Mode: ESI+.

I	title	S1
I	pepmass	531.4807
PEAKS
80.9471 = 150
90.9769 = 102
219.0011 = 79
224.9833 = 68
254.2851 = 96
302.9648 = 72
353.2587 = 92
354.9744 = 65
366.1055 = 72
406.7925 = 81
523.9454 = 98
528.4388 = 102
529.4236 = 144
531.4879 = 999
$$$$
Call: Ion formula C32H64N2NaO2+; adduct and structure open. Another ion of the same compound would help confirm this. It comes off at 7.0 min.

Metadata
Organism or sample type: Homo sapiens
Acquired on: maXis
Study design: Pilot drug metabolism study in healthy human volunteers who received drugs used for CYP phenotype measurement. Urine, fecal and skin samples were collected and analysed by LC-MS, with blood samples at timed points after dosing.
Run type: standard
Dataset: DrugMetabolism
